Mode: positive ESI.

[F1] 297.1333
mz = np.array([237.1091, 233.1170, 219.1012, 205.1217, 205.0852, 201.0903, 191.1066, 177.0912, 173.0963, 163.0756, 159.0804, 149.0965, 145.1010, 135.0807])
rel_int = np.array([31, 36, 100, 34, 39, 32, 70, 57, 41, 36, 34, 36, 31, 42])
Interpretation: C15H21O6+; most likely C15H20O6 as [M+H]+. No structure assigned. Confidence 0.78. RT 302 s.
Assigned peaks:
m/z 135.0807 C9H11O+ (C6H10O5 lost)
m/z 145.1010 C11H13+ (C4H8O6 lost)
m/z 149.0965 C10H13O+ (C5H8O5 lost)
m/z 159.0804 C11H11O+ (C4H10O5 lost)
m/z 163.0756 C10H11O2+ (C5H10O4 lost)
m/z 173.0963 C12H13O+ (C3H8O5 lost)
m/z 177.0912 C11H13O2+ (C4H8O4 lost)
m/z 191.1066 C12H15O2+ (C3H6O4 lost)
m/z 233.1170 C14H17O3+ (CH2O2 + H2O lost)

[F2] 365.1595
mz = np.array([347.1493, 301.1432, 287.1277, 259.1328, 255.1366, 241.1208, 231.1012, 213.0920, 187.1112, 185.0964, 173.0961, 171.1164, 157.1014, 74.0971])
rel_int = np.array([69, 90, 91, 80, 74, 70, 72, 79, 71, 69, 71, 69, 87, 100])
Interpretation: C19H25O7+; most likely C19H24O7 as [M+H]+. No structure assigned. Confidence 0.90. RT 293 s.
Assigned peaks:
m/z 157.1014 C12H13+
m/z 171.1164 C13H15+ (C6H10O7 lost)
m/z 173.0961 C12H13O+ (C7H12O6 lost)
m/z 185.0964 C13H13O+ (C6H12O6 lost)
m/z 213.0920 C14H13O2+ (C5H12O5 lost)
m/z 259.1328 C16H19O3+ (C3H6O4 lost)
m/z 287.1277 C17H19O4+ (C2H6O3 lost)
m/z 347.1493 C19H23O6+ (H2O lost)

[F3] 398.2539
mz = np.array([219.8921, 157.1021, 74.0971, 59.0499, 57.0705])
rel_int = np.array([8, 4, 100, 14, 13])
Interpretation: Candidate ion formulas, none certain: C21H36NO6+ 0.73. Under C21H36NO6+: peaks explained: 157.1021 C12H13+, 74.0971 C4H12N+, 59.0499 C3H7O+, 57.0705 C4H9+. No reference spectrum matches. RT 446 s.

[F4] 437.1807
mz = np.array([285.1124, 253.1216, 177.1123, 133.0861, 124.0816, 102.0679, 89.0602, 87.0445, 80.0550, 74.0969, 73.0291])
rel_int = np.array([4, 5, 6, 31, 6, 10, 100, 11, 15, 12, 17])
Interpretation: C22H29O9+; most likely C22H28O9 as [M+H]+. No structure assigned. Confidence 0.81. RT 279 s.
Assigned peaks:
m/z 73.0291 C3H5O2+
m/z 87.0445 C4H7O2+
m/z 89.0602 C4H9O2+
m/z 133.0861 C6H13O3+
m/z 177.1123 C8H17O4+
m/z 285.1124 C17H17O4+ (C5H12O5 lost)

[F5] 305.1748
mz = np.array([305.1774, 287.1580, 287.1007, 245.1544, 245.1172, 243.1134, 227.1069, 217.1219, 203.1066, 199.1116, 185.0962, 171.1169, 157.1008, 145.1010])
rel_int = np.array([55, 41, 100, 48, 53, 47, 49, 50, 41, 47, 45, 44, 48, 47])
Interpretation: Ion formula C18H25O4+; adduct and structure open. Confidence 0.99. RT 419 s.
Candidates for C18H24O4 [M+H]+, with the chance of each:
C=C1CCC(C2CC(=O)OC2=O)C(=O)CCC2C1CC2(C)C, p=0.12
something else, p=0.88
Assigned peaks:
m/z 145.1010 C11H13+ (C7H12O4 lost)
m/z 157.1008 C12H13+ (C6H12O4 lost)
m/z 171.1169 C13H15+ (C5H10O4 lost)
m/z 185.0962 C13H13O+ (C5H12O3 lost)
m/z 199.1116 C14H15O+ (C4H10O3 lost)
m/z 203.1066 C13H15O2+ (C5H10O2 lost)
m/z 227.1069 C15H15O2+ (C3H10O2 lost)
m/z 245.1172 C15H17O3+ (C3H8O lost)
m/z 245.1544 C16H21O2+ (C2H4O2 lost)
m/z 305.1774 C18H25O4+ (precursor)

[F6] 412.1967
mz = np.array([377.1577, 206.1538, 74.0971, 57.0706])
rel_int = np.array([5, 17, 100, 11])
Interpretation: Best ion formula, uncertain: C20H30NO8+. Confidence 0.85. RT 348 s.
Assigned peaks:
m/z 57.0706 C4H9+
m/z 206.1538 C13H20NO+

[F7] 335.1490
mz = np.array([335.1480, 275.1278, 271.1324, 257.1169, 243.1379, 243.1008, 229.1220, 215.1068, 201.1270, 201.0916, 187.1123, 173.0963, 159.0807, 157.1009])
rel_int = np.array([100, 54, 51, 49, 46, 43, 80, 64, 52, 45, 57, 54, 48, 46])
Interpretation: Ion formula C18H23O6+; adduct and structure open. Confidence 1.00. RT 357 s.
Assigned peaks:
m/z 157.1009 C12H13+ (C6H10O6 lost)
m/z 159.0807 C11H11O+ (C7H12O5 lost)
m/z 173.0963 C12H13O+ (C6H10O5 lost)
m/z 187.1123 C13H15O+ (C5H8O5 lost)
m/z 201.0916 C13H13O2+ (C5H10O4 lost)
m/z 201.1270 C14H17O+ (C4H6O5 lost)
m/z 215.1068 C14H15O2+ (C4H8O4 lost)
m/z 243.1379 C16H19O2+ (C2H4O4 lost)
m/z 275.1278 C16H19O4+ (C2H4O2 lost)
m/z 335.1480 C18H23O6+ (precursor)

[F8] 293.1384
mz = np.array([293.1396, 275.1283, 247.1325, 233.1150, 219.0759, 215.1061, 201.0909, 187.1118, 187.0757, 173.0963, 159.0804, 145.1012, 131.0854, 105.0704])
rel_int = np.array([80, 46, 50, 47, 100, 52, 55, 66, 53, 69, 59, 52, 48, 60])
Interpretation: Ion formula C16H21O5+; adduct and structure open. Confidence 1.00. RT 279 s.
Assigned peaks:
m/z 105.0704 C8H9+ (C8H12O5 lost)
m/z 131.0854 C10H11+ (C6H10O5 lost)
m/z 145.1012 C11H13+ (C5H8O5 lost)
m/z 159.0804 C11H11O+ (C5H10O4 lost)
m/z 173.0963 C12H13O+ (C4H8O4 lost)
m/z 187.0757 C12H11O2+ (C4H10O3 lost)
m/z 187.1118 C13H15O+ (C3H6O4 lost)
m/z 201.0909 C13H13O2+ (C3H8O3 lost)
m/z 275.1283 C16H19O4+ (H2O lost)
m/z 293.1396 C16H21O5+ (precursor)

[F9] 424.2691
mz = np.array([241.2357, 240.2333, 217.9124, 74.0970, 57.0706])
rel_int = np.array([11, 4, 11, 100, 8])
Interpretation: Best ion formula, uncertain: C23H38NO6+. Another ion of the same compound would help confirm this. Confidence 0.80. RT 464 s.
Assigned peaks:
m/z 57.0706 C4H9+
m/z 74.0970 C4H12N+
m/z 240.2333 C15H30NO+ (C8H8O5 lost)

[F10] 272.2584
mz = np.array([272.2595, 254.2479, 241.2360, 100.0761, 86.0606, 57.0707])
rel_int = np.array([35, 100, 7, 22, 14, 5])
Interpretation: C16H34NO2+; most likely C16H33NO2 as [M+H]+. No structure assigned. Confidence 0.79. RT 431 s.
Candidates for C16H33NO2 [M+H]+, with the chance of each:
CCCCCCCCCCCCN1CCOC(O)C1 (in silico), p=0.11
something else, p=0.89
Assigned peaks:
m/z 57.0707 C4H9+
m/z 86.0606 C4H8NO+ (C12H26O lost)
m/z 100.0761 C5H10NO+ (C11H24O lost)
m/z 254.2479 C16H32NO+ (H2O lost)
m/z 272.2595 C16H34NO2+ (precursor)

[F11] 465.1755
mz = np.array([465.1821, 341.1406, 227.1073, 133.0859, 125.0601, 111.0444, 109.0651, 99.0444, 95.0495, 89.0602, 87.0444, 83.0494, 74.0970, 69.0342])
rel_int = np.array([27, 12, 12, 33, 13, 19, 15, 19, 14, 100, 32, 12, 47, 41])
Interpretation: Best ion formula, uncertain: C23H29O10+. Confidence 0.72. RT 278 s.
Assigned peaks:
m/z 69.0342 C4H5O+
m/z 83.0494 C5H7O+
m/z 87.0444 C4H7O2+
m/z 89.0602 C4H9O2+
m/z 95.0495 C6H7O+
m/z 99.0444 C5H7O2+
m/z 109.0651 C7H9O+
m/z 111.0444 C6H7O2+
m/z 125.0601 C7H9O2+
m/z 133.0859 C6H13O3+
m/z 227.1073 C15H15O2+
m/z 465.1821 C23H29O10+ (precursor)

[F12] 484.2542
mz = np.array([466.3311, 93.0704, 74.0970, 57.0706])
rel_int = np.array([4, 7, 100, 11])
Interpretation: Candidate ion formulas, none certain: C24H38NO9+ 0.72. Under C24H38NO9+: assigned ions: 93.0704 C7H9+, 57.0706 C4H9+. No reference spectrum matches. RT 363 s.

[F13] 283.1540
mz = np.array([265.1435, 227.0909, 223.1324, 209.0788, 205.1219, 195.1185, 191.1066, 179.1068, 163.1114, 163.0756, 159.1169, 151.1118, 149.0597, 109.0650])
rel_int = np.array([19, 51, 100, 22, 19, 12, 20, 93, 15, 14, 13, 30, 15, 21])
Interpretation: C15H23O5+; most likely C15H22O5 as [M+H]+. No structure assigned. Confidence 0.92. RT 404 s.
Assigned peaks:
m/z 109.0650 C7H9O+ (C8H14O4 lost)
m/z 149.0597 C9H9O2+ (C6H14O3 lost)
m/z 151.1118 C10H15O+ (C5H8O4 lost)
m/z 159.1169 C12H15+ (C3H8O5 lost)
m/z 163.0756 C10H11O2+ (C5H12O3 lost)
m/z 163.1114 C11H15O+ (C4H8O4 lost)
m/z 179.1068 C11H15O2+ (C4H8O3 lost)
m/z 191.1066 C12H15O2+ (C3H8O3 lost)
m/z 265.1435 C15H21O4+ (H2O lost)

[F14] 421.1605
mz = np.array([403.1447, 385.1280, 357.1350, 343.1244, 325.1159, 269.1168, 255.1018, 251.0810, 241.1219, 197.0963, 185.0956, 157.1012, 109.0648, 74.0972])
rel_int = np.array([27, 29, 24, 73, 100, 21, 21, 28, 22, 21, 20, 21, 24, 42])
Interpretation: Small ions: 157.1012 C12H13+, 109.0648 C7H9O+. Formula: undetermined. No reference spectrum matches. RT 287 s.

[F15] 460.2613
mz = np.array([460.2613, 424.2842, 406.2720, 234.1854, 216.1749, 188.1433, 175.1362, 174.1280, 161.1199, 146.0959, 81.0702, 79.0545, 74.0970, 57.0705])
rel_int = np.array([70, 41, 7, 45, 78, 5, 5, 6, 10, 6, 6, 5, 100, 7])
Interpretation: Small ions: 174.1280 C12H16N+, 81.0702 C6H9+, 79.0545 C6H7+, 74.0970 C4H12N+, 57.0705 C4H9+. Formula: undetermined. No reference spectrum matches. RT 365 s.

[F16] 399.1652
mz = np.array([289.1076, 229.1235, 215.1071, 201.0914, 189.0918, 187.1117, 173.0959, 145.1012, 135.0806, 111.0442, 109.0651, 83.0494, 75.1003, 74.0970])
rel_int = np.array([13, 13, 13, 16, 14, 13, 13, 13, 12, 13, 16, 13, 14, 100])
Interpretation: C19H27O9+; most likely C19H26O9 as [M+H]+. No structure assigned. Confidence 0.84. RT 320 s.
Assigned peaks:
m/z 83.0494 C5H7O+
m/z 109.0651 C7H9O+
m/z 111.0442 C6H7O2+
m/z 135.0806 C9H11O+
m/z 145.1012 C11H13+
m/z 173.0959 C12H13O+
m/z 187.1117 C13H15O+
m/z 189.0918 C12H13O2+
m/z 201.0914 C13H13O2+ (C6H14O7 lost)
m/z 215.1071 C14H15O2+ (C5H12O7 lost)
m/z 229.1235 C15H17O2+ (C4H10O7 lost)
m/z 289.1076 C16H17O5+ (C3H10O4 lost)

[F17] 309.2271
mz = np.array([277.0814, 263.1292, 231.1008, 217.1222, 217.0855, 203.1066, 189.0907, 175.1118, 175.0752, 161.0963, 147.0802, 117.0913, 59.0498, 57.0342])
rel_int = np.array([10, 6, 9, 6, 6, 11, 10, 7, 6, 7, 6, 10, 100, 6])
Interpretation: C15H33O6+; most likely C15H32O6 as [M+H]+. No structure assigned. Confidence 0.86. RT 279 s.
Candidates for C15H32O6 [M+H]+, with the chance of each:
PPG (5), CC(O)COC(C)COC(C)COC(C)COC(C)CO, p=0.24
something else, p=0.76
Assigned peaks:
m/z 57.0342 C3H5O+
m/z 59.0498 C3H7O+
m/z 117.0913 C6H13O2+ (C9H20O4 lost)
m/z 147.0802 C10H11O+ (C5H22O5 lost)
m/z 161.0963 C11H13O+ (C4H20O5 lost)

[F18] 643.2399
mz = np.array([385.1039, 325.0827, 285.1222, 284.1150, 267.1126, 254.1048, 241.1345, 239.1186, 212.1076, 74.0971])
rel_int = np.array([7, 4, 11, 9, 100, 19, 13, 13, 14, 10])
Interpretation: C34H35N4O9+; most likely C34H34N4O9 as [M+H]+. No structure assigned. Confidence 0.88. RT 461 s.
Assigned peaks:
m/z 74.0971 C4H12N+
m/z 212.1076 C14H14NO+
m/z 239.1186 C15H15N2O+
m/z 241.1345 C15H17N2O+
m/z 254.1048 C15H14N2O2+•
m/z 267.1126 C16H15N2O2+
m/z 285.1222 C13H19NO6+•
m/z 325.0827 C17H13N2O5+
m/z 385.1039 C19H17N2O7+

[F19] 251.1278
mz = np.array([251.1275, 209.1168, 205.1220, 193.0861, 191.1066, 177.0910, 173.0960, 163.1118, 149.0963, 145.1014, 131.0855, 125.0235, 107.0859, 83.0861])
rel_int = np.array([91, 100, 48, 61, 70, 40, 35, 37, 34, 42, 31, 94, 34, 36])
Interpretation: Ion formula C14H19O4+; adduct and structure open. Confidence 1.00. RT 372 s.
Assigned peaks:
m/z 83.0861 C6H11+ (C8H8O4 lost)
m/z 107.0859 C8H11+ (C6H8O4 lost)
m/z 125.0235 C6H5O3+ (C8H14O lost)
m/z 131.0855 C10H11+ (C4H8O4 lost)
m/z 145.1014 C11H13+ (C3H6O4 lost)
m/z 149.0963 C10H13O+ (C4H6O3 lost)
m/z 163.1118 C11H15O+ (C3H4O3 lost)
m/z 173.0960 C12H13O+ (C2H6O3 lost)
m/z 177.0910 C11H13O2+ (C3H6O2 lost)
m/z 191.1066 C12H15O2+ (C2H4O2 lost)
m/z 193.0861 C11H13O3+ (C3H6O lost)
m/z 205.1220 C13H17O2+ (CH2O2 lost)
m/z 251.1275 C14H19O4+ (precursor)

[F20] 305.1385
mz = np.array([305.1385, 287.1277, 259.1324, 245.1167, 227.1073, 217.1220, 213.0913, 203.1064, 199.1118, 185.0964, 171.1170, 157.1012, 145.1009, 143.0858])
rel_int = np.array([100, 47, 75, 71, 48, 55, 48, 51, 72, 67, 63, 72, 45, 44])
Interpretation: Ion formula C17H21O5+; adduct and structure open. Confidence 1.00. RT 348 s.
Assigned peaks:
m/z 143.0858 C11H11+ (C6H10O5 lost)
m/z 145.1009 C11H13+ (C6H8O5 lost)
m/z 157.1012 C12H13+ (C5H8O5 lost)
m/z 171.1170 C13H15+ (C4H6O5 lost)
m/z 185.0964 C13H13O+ (C4H8O4 lost)
m/z 199.1118 C14H15O+ (C3H6O4 lost)
m/z 203.1064 C13H15O2+ (C4H6O3 lost)
m/z 213.0913 C14H13O2+ (C3H8O3 lost)
m/z 217.1220 C14H17O2+ (C3H4O3 lost)
m/z 227.1073 C15H15O2+ (C2H6O3 lost)
m/z 287.1277 C17H19O4+ (H2O lost)
m/z 305.1385 C17H21O5+ (precursor)

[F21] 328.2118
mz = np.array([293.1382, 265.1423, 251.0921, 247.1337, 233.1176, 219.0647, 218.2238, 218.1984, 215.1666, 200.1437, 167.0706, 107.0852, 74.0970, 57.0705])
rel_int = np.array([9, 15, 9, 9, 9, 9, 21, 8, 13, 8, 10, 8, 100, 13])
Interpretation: Best ion formula, uncertain: C17H30NO5+. Confidence 0.87. RT 343 s.
Assigned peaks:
m/z 57.0705 C4H9+
m/z 74.0970 C4H12N+
m/z 107.0852 C8H11+
m/z 167.0706 C9H11O3+ (C8H19NO2 lost)
m/z 200.1437 C14H18N+ (C3H12O5 lost)
m/z 215.1666 C15H21N+•
m/z 233.1176 C14H17O3+ (C3H13NO2 lost)
m/z 247.1337 C15H19O3+ (C2H11NO2 lost)

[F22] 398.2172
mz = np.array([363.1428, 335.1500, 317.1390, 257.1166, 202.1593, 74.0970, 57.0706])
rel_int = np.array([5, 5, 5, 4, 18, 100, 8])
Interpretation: Candidate ion formulas, none certain: C20H32NO7+ 0.71. Under C20H32NO7+: main product ions: 335.1500 C18H23O6+, 317.1390 C18H21O5+, 202.1593 C14H20N+, 57.0706 C4H9+. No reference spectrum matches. RT 312 s.

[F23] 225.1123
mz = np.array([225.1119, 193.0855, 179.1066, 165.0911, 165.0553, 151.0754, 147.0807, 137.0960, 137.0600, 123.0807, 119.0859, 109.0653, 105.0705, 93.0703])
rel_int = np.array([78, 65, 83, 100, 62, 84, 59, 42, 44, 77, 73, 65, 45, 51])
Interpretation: C12H17O4+; most likely C12H16O4 as [M+H]+. No structure assigned. Confidence 0.81. RT 288 s.
Assigned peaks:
m/z 93.0703 C7H9+ (C5H8O4 lost)
m/z 105.0705 C8H9+ (C4H8O4 lost)
m/z 109.0653 C7H9O+ (C5H8O3 lost)
m/z 119.0859 C9H11+ (C3H6O4 lost)
m/z 123.0807 C8H11O+ (C4H6O3 lost)
m/z 137.0600 C8H9O2+ (C4H8O2 lost)
m/z 137.0960 C9H13O+ (C3H4O3 lost)
m/z 147.0807 C10H11O+ (C2H6O3 lost)
m/z 151.0754 C9H11O2+ (C3H6O2 lost)
m/z 165.0553 C9H9O3+ (C3H8O lost)
m/z 165.0911 C10H13O2+ (C2H4O2 lost)
m/z 179.1066 C11H15O2+ (CH2O2 lost)
m/z 193.0855 C11H13O3+ (CH4O lost)
m/z 225.1119 C12H17O4+ (precursor)

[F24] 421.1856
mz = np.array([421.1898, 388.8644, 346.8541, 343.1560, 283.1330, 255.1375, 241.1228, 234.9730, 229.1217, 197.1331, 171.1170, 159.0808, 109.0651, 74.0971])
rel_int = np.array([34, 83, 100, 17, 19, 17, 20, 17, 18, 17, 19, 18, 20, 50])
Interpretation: C22H29O8+; most likely C22H28O8 as [M+H]+. No structure assigned. Confidence 0.87. RT 337 s.
Assigned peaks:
m/z 109.0651 C7H9O+
m/z 159.0808 C11H11O+
m/z 171.1170 C13H15+
m/z 197.1331 C15H17+
m/z 241.1228 C16H17O2+ (C6H12O6 lost)
m/z 283.1330 C18H19O3+ (C4H10O5 lost)
m/z 343.1560 C20H23O5+ (C2H6O3 lost)
m/z 421.1898 C22H29O8+ (precursor)

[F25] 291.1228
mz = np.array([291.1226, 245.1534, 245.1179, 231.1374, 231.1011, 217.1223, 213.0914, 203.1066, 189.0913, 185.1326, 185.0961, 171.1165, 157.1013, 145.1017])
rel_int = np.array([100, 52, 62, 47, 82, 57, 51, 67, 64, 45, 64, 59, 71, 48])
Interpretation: Ion formula C16H19O5+; adduct and structure open. Confidence 1.00. RT 348 s.
Assigned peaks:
m/z 145.1017 C11H13+ (C5H6O5 lost)
m/z 157.1013 C12H13+ (C4H6O5 lost)
m/z 171.1165 C13H15+ (C3H4O5 lost)
m/z 185.0961 C13H13O+ (C3H6O4 lost)
m/z 185.1326 C14H17+ (C2H2O5 lost)
m/z 189.0913 C12H13O2+ (C4H6O3 lost)
m/z 203.1066 C13H15O2+ (C3H4O3 lost)
m/z 213.0914 C14H13O2+ (C2H6O3 lost)
m/z 217.1223 C14H17O2+ (C2H2O3 lost)
m/z 245.1179 C15H17O3+ (CH2O2 lost)
m/z 291.1226 C16H19O5+ (precursor)

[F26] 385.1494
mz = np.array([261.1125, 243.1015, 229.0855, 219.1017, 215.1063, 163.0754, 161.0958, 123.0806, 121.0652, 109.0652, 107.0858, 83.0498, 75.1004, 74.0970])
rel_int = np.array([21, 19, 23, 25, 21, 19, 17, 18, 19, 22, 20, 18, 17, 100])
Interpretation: Best ion formula, uncertain: C18H25O9+. Confidence 0.57. RT 287 s.
Assigned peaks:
m/z 83.0498 C5H7O+
m/z 107.0858 C8H11+
m/z 109.0652 C7H9O+
m/z 121.0652 C8H9O+
m/z 123.0806 C8H11O+
m/z 161.0958 C11H13O+
m/z 163.0754 C10H11O2+
m/z 215.1063 C14H15O2+ (C4H10O7 lost)
m/z 219.1017 C13H15O3+ (C5H10O6 lost)
m/z 243.1015 C15H15O3+ (C3H10O6 lost)
m/z 261.1125 C15H17O4+ (C3H8O5 lost)

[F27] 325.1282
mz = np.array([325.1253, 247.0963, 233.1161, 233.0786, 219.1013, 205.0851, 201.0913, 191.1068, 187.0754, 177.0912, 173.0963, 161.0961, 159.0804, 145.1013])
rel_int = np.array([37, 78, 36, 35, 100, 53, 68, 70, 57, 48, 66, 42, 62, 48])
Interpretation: C16H21O7+; most likely C16H20O7 as [M+H]+. No structure assigned. Confidence 0.81. RT 301 s.
Assigned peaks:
m/z 145.1013 C11H13+ (C5H8O7 lost)
m/z 159.0804 C11H11O+ (C5H10O6 lost)
m/z 161.0961 C11H13O+ (C5H8O6 lost)
m/z 173.0963 C12H13O+ (C4H8O6 lost)
m/z 177.0912 C11H13O2+ (C5H8O5 lost)
m/z 187.0754 C12H11O2+ (C4H10O5 lost)
m/z 191.1068 C12H15O2+ (C4H6O5 lost)
m/z 201.0913 C13H13O2+ (C3H8O5 lost)
m/z 219.1013 C13H15O3+ (C3H6O4 lost)
m/z 247.0963 C14H15O4+ (C2H6O3 lost)
m/z 325.1253 C16H21O7+ (precursor)

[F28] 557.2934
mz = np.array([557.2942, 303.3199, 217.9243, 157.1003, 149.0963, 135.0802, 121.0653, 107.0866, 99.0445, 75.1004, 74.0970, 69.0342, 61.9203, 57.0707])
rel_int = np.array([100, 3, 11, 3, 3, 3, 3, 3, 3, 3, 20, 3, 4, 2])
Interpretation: Ion formula C26H46NaO11+; adduct and structure open. Another ion of the same compound would help confirm this. RT 382 s.

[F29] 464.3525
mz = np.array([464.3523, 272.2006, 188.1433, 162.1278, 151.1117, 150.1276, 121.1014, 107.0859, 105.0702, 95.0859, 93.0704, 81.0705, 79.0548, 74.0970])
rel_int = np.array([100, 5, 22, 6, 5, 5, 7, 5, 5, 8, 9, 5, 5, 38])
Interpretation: Best ion formula, uncertain: C31H46NO2+. Confidence 0.61. RT 408 s.
Assigned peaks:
m/z 74.0970 C4H12N+
m/z 79.0548 C6H7+
m/z 81.0705 C6H9+
m/z 93.0704 C7H9+
m/z 95.0859 C7H11+
m/z 105.0702 C8H9+
m/z 107.0859 C8H11+
m/z 121.1014 C9H13+
m/z 150.1276 C10H16N+
m/z 151.1117 C10H15O+
m/z 162.1278 C11H16N+
m/z 188.1433 C13H18N+
m/z 464.3523 C31H46NO2+ (precursor)

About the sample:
Source given for the study: environmental samples
Instrument: Q Exactive HF
Preparation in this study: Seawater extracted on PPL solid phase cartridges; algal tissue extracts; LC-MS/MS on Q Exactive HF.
Run details: extract: PPL solid phase extraction; setting: kelp forest site 1; water position: Mid_water; material: seawater dissolved organic matter
Dataset: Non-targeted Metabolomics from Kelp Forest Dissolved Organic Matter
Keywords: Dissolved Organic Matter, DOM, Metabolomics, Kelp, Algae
